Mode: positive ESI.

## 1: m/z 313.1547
105.0328: 287 (C7H5O+)
106.0383: 86
123.1200: 92
149.0589: 999 (C9H9O2+)
150.0610: 98
162.0206: 100
171.1023: 98 (C9H15O3+)
212.1077: 77 (C14H14NO+)
234.0821: 80
251.1049: 80 (C17H15O2+)
Which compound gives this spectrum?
Tentative composition C18H21N2O3+. Eluted at 2.2 min.

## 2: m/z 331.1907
105.0331: 532 (C7H5O+)
137.0575: 315 (C8H9O2+)
149.0597: 999 (C9H9O2+)
150.0654: 304
151.0769: 156
202.0801: 152
255.1013: 334
285.1068: 266
287.1279: 475 (C17H19O4+)
313.1436: 129
Best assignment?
Tentative composition C20H27O4+. Eluted at 2.8 min.
Chance of each structure for C20H26O4 [M+H]+: dihydroguaiaretic acid, COc1cc(CC(C)C(C)Cc2ccc(O)c(OC)c2)ccc1O, p=24% | none of these, p=76%

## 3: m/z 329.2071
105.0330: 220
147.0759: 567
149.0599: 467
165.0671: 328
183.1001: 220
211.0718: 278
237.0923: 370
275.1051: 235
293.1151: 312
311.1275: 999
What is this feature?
Tentative composition C16H29N2O5+. This scan alone may not settle the call. Some main peaks are unassigned, so the spectrum may be mixed. Eluted at 3.0 min.

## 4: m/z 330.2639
105.0331: 428 (C7H5O+)
106.0362: 129
149.0597: 999 (C9H9O2+)
150.0639: 94
187.1294: 123
201.2301: 82
221.1550: 82
271.1570: 120
288.1361: 85
297.1715: 114
What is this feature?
Tentative composition C18H36NO4+. Eluted at 3.7 min.

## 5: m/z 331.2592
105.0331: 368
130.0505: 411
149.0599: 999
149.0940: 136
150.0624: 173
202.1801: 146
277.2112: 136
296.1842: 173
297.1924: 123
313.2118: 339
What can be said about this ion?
Tentative composition C20H36NaO2+. This ion alone may not settle the call. Eluted at 3.9 min.

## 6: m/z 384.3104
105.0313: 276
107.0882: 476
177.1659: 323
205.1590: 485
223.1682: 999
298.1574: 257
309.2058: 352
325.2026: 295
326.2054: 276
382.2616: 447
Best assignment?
Tentative composition C22H42NO4+. Eluted at 4.1 min.

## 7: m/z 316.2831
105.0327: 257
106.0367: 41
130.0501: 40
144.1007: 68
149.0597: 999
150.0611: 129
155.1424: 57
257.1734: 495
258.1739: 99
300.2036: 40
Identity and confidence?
Tentative composition C18H38NO3+. This ion alone may not settle the call. Eluted at 4.2 min.

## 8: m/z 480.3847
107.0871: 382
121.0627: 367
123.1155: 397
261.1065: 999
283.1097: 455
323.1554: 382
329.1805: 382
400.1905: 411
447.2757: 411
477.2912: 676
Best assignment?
Tentative composition C29H52NO4+. What was isolated is the M+2 isotope of that ion. Eluted at 4.7 min.

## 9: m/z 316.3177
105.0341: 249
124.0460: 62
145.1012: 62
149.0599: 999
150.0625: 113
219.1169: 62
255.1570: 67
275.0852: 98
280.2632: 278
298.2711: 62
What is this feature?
Tentative composition C19H42NO2+. This scan alone may not settle the call. Eluted at 4.7 min.

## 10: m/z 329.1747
97.9739: 61
105.0337: 297 (C7H5O+)
119.0485: 224 (C8H7O+)
119.0814: 63
149.0596: 999 (C9H9O2+)
163.0740: 375 (C10H11O2+)
164.0838: 66
253.1922: 61
295.2242: 83
311.2641: 85
Annotation?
Tentative composition C20H25O4+. This scan alone may not settle the call. Eluted at 5.7 min.

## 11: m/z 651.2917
150.0595: 44
214.0346: 34
337.1038: 999
338.1086: 267
339.1093: 124
365.1385: 74 (C22H21O5+)
371.1998: 41
631.3659: 33
648.9357: 35
649.3054: 43
What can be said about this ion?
Tentative composition C38H44NaO8+. This ion alone may not settle the call. Eluted at 6.3 min.

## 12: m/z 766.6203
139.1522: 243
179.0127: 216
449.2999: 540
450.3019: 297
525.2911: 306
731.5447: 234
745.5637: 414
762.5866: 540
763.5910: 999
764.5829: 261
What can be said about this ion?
Tentative composition C45H84NO8+. Eluted at 7.2 min.

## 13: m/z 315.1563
105.0323: 560
106.0358: 183
127.0737: 100
132.0613: 80
149.0587: 999 (C9H9O2+)
150.0631: 349
177.0882: 90
223.1260: 80
312.3256: 90
313.2715: 162
Best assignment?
Tentative composition C17H24NaO4+. Eluted at 7.8 min.
Chance of each structure for C17H24O4 [M+Na]+: 2-octanoyloxyethyl benzoate, CCCCCCCC(=O)OCCOC(=O)c1ccccc1, p=19% | 2-(2-ethylhexanoyloxy)ethyl benzoate, CCCCC(CC)C(=O)OCCOC(=O)c1ccccc1, p=5% | none of these, p=76%

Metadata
Sample origin: Homo sapiens
MS platform: maXis
Run details: material: skin swab
Project: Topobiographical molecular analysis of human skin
